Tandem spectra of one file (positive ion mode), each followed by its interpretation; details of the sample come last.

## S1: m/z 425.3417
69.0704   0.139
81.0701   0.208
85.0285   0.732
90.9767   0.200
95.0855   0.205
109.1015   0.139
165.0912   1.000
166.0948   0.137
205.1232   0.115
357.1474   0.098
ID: [M+H]+ of C29H44O2; a weak lead is alpha-Tocotrienol, CC(C)=CCCC(C)=CCCC(C)=CCCC1(C)CCc2c(C)c(O)c(C)c(C)c2O1 or something close to it. Class: Prenol lipids. Estimated probability 0.52. Retention time: 5.5 min.
Possible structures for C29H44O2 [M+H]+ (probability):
  alpha-Tocotrienol, CC(C)=CCCC(C)=CCCC(C)=CCCC1(C)CCc2c(C)c(O)c(C)c(C)c2O1 0.42
  C=C(CCC=C(C)CCC=C(C)CCC=C(C)C)CCc1c(C)c(O)c(C)c(C)c1O 0.06
  C=CC(=C(C)CCC=C(C)CCCC(C)C)C1(C)CCc2c(C)c(O)c(C)c(C)c2O1 0.04
  none of these 0.48
Peak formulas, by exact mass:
  69.0704 C5H9+
  81.0701 C6H9+
  85.0285 C4H5O2+
  95.0855 C7H11+
  109.1015 C8H13+
  165.0912 C10H13O2+
  205.1232 C13H17O2+

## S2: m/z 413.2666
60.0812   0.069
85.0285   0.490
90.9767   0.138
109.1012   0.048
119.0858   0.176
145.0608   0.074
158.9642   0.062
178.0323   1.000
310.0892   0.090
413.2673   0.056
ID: The ion is C21H42KO5+. Another ion of the same compound would help confirm this. Much of the strong signal is not assigned to this ion. Retention time: 5.5 min.

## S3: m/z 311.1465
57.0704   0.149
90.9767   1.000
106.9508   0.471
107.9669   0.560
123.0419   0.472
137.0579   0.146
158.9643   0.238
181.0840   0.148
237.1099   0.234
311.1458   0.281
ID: Ion formula probably C14H24NaO6+. The call may need more than this one scan. Retention time: 8.2 min.

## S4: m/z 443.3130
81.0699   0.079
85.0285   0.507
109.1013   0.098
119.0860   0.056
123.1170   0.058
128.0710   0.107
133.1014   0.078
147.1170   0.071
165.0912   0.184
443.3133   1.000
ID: Ion formula probably C23H43N2O6+. Another ion of the same compound would help confirm this. Estimated probability 0.60. Retention time: 5.0 min.
Peak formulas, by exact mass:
  81.0699 C6H9+
  85.0285 C4H5O2+
  109.1013 C8H13+
  119.0860 C9H11+
  123.1170 C9H15+
  128.0710 C6H10NO2+
  133.1014 C10H13+
  147.1170 C11H15+
  165.0912 C10H13O2+
  443.3133 C23H43N2O6+ precursor

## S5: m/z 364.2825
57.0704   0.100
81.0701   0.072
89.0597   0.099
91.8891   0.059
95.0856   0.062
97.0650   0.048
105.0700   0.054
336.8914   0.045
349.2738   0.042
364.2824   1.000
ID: The ion is C20H39NNaO3+. Another ion of the same compound would help confirm this. Retention time: 5.8 min.

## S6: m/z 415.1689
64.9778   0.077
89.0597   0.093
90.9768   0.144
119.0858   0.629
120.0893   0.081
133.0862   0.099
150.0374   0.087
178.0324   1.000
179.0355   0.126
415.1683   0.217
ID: [M+H]+ of C22H26N2O4S; best candidate, uncertain: Diltiazem, COc1ccc(C2Sc3ccccc3N(CCN(C)C)C(=O)C2OC(C)=O)cc1. Class: Benzothiazepines. Estimated probability 0.58. Retention time: 6.6 min.
Possible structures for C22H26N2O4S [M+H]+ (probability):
  Diltiazem, COc1ccc(C2Sc3ccccc3N(CCN(C)C)C(=O)C2OC(C)=O)cc1 0.58
  none of these 0.42
Peak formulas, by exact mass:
  119.0858 C9H11+
  150.0374 C8H8NS+
  178.0324 C9H8NOS+
  415.1683 C22H27N2O4S+ precursor

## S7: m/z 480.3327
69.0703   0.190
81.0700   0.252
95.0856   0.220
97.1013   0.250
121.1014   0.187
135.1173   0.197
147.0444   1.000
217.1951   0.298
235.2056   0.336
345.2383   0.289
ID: Ion formula probably C27H46NO6+. Estimated probability 0.54. Retention time: 5.8 min.
Peak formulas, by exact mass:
  69.0703 C5H9+
  81.0700 C6H9+
  95.0856 C7H11+
  97.1013 C7H13+
  121.1014 C9H13+
  135.1173 C10H15+
  147.0444 C9H7O2+
  217.1951 C16H25+
  235.2056 C16H27O+

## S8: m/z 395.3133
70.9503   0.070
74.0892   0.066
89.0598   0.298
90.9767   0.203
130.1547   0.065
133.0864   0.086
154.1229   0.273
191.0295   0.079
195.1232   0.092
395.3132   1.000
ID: Small ions: 154.1229 C9H16NO+, 133.0864 C6H13O3+, 89.0598 C4H9O2+. Often a marker: 133.0864 (polyethylene glycol unit), 89.0598 (polyethylene glycol unit); isomers are possible. No confident formula. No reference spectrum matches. Retention time: 6.9 min.

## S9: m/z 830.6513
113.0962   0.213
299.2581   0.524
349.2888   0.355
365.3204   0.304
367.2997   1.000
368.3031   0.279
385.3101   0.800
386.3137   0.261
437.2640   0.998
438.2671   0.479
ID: Small ions: 113.0962 C7H13O+. No confident formula. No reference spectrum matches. Retention time: 5.0 min.

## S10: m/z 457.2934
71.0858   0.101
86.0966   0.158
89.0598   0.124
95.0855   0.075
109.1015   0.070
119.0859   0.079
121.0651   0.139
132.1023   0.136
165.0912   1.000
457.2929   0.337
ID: Small ions: 165.0912 C10H13O2+, 132.1023 C6H14NO2+, 121.0651 C8H9O+, 119.0859 C9H11+, 109.1015 C8H13+, 95.0855 C7H11+, 89.0598 C4H9O2+, 86.0966 C5H12N+, 71.0858 C5H11+. Often a marker: 86.0966 (leucine or isoleucine immonium); isomers are possible. No confident formula. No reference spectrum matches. Retention time: 6.0 min.

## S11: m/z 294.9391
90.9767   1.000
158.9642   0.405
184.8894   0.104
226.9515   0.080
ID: Likely inorganic or metal-containing ion. Estimated probability 0.80. Retention time: 6.9 min.

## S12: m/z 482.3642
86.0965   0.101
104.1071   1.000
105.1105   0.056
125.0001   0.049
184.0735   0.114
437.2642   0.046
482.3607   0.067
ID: Small ions: 104.1071 C5H14NO+, 86.0965 C5H12N+. Often a marker: 104.1071 (choline); isomers are possible. Candidate ion formulas, none certain: C31H48NO3+, score 0.28. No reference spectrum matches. Retention time: 5.4 min.

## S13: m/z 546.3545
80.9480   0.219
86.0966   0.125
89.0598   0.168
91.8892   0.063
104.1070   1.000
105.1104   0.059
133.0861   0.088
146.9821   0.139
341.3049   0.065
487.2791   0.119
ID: Tentatively the lipid LPC 18:0 (C26H54NO7P, [M+Na]+). Estimated probability 0.61. Retention time: 5.8 min.
Peak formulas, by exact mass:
  86.0966 C5H12N+
  104.1070 C5H14NO+
  146.9821 C2H5NaO4P+
  341.3049 C21H41O3+
  487.2791 C23H45NaO7P+ loss of C3H9N

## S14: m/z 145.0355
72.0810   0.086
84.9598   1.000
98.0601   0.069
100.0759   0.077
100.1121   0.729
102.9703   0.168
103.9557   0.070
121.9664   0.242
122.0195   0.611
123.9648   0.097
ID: No confident formula. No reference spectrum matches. Retention time: 9.9 min.

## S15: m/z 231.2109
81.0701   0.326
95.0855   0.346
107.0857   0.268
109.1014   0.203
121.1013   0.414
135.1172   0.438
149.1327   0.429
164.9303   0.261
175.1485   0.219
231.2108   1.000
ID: Losses from the precursor: C4H8 to 175.1485. Small ions: 149.1327 C11H17+, 135.1172 C10H15+, 121.1013 C9H13+, 109.1014 C8H13+, 107.0857 C8H11+, 95.0855 C7H11+, 81.0701 C6H9+. No confident formula. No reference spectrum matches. Retention time: 5.5 min.

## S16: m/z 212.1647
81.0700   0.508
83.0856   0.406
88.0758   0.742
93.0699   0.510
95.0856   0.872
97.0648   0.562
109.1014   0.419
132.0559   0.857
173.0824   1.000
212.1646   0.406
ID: The ion is C12H22NO2+. Estimated probability 0.99. Retention time: 7.3 min.
Peak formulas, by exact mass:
  81.0700 C6H9+
  83.0856 C6H11+
  88.0758 C4H10NO+
  93.0699 C7H9+
  95.0856 C7H11+
  97.0648 C6H9O+
  109.1014 C8H13+
  212.1646 C12H22NO2+ precursor

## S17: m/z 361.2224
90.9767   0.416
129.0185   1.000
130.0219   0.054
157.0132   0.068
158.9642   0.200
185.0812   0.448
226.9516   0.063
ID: [M+H]+ of C18H32O7; best candidate, uncertain: Tributyl citrate, CCCCOC(=O)CC(O)(CC(=O)OCCCC)C(=O)OCCCC. Class: Carboxylic acids and derivatives. Estimated probability 0.58. Retention time: 6.2 min.
Possible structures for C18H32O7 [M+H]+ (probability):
  Tributyl citrate, CCCCOC(=O)CC(O)(CC(=O)OCCCC)C(=O)OCCCC 0.58
  dibutyl 2-(1-butylperoxyethenyl)-2-hydroxybutanedioate, C=C(OOCCCC)C(O)(CC(=O)OCCCC)C(=O)OCCCC 0.12
  tris(2-methylpropyl) 2-hydroxypropane-1,2,3-tricarboxylate, CC(C)COC(=O)CC(O)(CC(=O)OCC(C)C)C(=O)OCC(C)C 0.04
  CCCCOC(=O)CC(O)(CC(=O)OCC(C)C)C(=O)OCC(C)C 0.04
  none of these 0.22
Peak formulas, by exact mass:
  129.0185 C5H5O4+
  157.0132 C6H5O5+
  185.0812 C9H13O4+

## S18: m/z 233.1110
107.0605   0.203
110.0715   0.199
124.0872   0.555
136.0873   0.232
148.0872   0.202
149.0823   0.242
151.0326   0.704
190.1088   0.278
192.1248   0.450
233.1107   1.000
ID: Ion formula probably C13H17N2S+. The call may need more than this one scan. Much of the strong signal is not assigned to this ion. Retention time: 7.4 min.

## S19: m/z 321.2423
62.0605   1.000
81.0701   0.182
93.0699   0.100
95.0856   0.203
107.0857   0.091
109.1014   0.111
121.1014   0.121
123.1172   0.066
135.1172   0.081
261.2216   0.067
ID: The ion is C20H33O3+. This scan alone may not settle the call. Much of the strong signal is not assigned to this ion. Retention time: 4.7 min.

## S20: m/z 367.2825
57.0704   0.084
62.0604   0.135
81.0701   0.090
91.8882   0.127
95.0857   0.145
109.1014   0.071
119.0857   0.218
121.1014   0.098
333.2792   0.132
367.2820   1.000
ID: Likely formula C20H40O4 ([M+Na]+, ion C20H40NaO4+). Class: Fatty Acyls. Another ion of the same compound would help confirm this. Estimated probability 0.88. Retention time: 6.0 min.
Peak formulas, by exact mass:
  57.0704 C4H9+
  81.0701 C6H9+
  95.0857 C7H11+
  109.1014 C8H13+
  119.0857 C9H11+
  121.1014 C9H13+
  367.2820 C20H40NaO4+ precursor

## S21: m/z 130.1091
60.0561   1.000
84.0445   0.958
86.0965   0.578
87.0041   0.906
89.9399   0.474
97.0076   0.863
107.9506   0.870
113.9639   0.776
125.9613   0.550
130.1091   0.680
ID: Likely formula C4H11N5 ([M+H]+, ion C4H12N5+). Much of the strong signal is not assigned to this ion. Retention time: 9.8 min.

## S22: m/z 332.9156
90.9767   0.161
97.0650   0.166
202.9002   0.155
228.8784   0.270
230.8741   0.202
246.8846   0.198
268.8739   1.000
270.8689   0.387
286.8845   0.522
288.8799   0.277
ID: Likely inorganic or metal-containing ion. Estimated probability 0.80. Retention time: 8.4 min.

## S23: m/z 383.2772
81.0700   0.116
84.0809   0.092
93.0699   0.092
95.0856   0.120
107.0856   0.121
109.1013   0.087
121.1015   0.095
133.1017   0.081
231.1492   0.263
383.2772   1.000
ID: Small ions: 133.1017 C10H13+, 121.1015 C9H13+, 109.1013 C8H13+, 107.0856 C8H11+, 95.0856 C7H11+, 93.0699 C7H9+, 84.0809 C5H10N+, 81.0700 C6H9+. Often a marker: 84.0809 (lysine or pipecolate immonium); isomers are possible. No confident formula. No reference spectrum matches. Retention time: 4.9 min.

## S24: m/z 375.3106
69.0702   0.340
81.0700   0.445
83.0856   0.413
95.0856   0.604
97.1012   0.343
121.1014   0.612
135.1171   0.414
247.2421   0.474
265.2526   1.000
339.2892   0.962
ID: Probably MG 18:0;O, C21H42O5, as [M+H]+. Estimated probability 0.87. Retention time: 5.5 min.
Peak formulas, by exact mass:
  69.0702 C5H9+
  81.0700 C6H9+
  83.0856 C6H11+
  95.0856 C7H11+
  97.1012 C7H13+
  121.1014 C9H13+
  135.1171 C10H15+
  247.2421 C18H31+
  265.2526 C18H33O+
  339.2892 C21H39O3+ loss of 2 H2O

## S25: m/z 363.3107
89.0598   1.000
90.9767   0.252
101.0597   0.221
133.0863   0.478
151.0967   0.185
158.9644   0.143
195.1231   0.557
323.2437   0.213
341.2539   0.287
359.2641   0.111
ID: Likely formula C20H42O5 ([M+H]+, ion C20H43O5+). Class: Organooxygen compounds. Estimated probability 0.85. Retention time: 6.0 min.
Possible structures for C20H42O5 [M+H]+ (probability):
  3,6,9,12-Tetraoxatetracosan-1-ol, CCCCCCCCCCCCOCCOCCOCCOCCO 0.24
  none of these 0.76
Peak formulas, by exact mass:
  101.0597 C5H9O2+
  151.0967 C6H15O4+
  195.1231 C8H19O5+

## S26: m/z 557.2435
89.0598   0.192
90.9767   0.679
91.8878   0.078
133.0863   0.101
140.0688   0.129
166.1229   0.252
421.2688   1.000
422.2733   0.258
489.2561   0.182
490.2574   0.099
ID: Small ions: 166.1229 C10H16NO+, 133.0863 C6H13O3+, 89.0598 C4H9O2+. Often a marker: 89.0598 (polyethylene glycol unit); isomers are possible. No confident formula. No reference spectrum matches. Retention time: 5.8 min.

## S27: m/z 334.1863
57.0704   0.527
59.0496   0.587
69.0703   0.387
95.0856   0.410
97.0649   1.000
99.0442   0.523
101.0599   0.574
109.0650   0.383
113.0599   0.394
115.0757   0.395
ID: Likely formula C15H24O7 ([M+NH4]+, ion C15H28NO7+). Estimated probability 0.77. Retention time: 7.1 min.
Peak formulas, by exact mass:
  57.0704 C4H9+
  59.0496 C3H7O+
  69.0703 C5H9+
  95.0856 C7H11+
  97.0649 C6H9O+
  99.0442 C5H7O2+
  101.0599 C5H9O2+
  109.0650 C7H9O+
  113.0599 C6H9O2+
  115.0757 C6H11O2+

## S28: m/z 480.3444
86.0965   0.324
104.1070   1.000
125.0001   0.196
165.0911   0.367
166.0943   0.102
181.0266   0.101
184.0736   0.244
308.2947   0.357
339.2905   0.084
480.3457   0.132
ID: Ion formula probably C24H51NO6P+. This scan alone may not settle the call. Estimated probability 0.63. Retention time: 5.5 min.
Peak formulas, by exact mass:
  86.0965 C5H12N+
  104.1070 C5H14NO+
  125.0001 C2H6O4P+
  165.0911 C10H13O2+
  181.0266 C5H10O5P+
  184.0736 C5H15NO4P+
  308.2947 C20H38NO+
  339.2905 C21H39O3+
  480.3457 C24H51NO6P+ precursor

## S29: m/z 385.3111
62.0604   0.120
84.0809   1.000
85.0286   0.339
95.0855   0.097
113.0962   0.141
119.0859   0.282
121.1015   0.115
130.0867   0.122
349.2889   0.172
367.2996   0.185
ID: Small ions: 130.0867 C6H12NO2+, 121.1015 C9H13+, 119.0859 C9H11+, 113.0962 C7H13O+, 95.0855 C7H11+, 85.0286 C4H5O2+, 84.0809 C5H10N+, 62.0604 C2H8NO+. Often a marker: 84.0809 (lysine or pipecolate immonium); isomers are possible. No confident formula. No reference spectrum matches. Retention time: 5.1 min.

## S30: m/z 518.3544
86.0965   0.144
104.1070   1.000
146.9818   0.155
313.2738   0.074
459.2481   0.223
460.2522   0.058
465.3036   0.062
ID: Small ions: 104.1070 C5H14NO+, 86.0965 C5H12N+. Often a marker: 104.1070 (choline); isomers are possible. No confident formula. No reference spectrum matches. Retention time: 5.3 min.

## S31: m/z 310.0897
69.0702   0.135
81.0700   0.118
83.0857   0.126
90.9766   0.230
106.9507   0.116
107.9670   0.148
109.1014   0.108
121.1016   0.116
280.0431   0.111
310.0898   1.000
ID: Small ions: 109.1014 C8H13+, 83.0857 C6H11+, 81.0700 C6H9+, 69.0702 C5H9+. No confident formula. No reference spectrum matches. Retention time: 5.7 min.

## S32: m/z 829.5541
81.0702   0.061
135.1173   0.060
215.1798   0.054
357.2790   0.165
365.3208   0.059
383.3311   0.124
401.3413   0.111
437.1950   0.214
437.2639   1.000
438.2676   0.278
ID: Small ions: 135.1173 C10H15+, 81.0702 C6H9+. No confident formula. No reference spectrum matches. Retention time: 5.0 min.
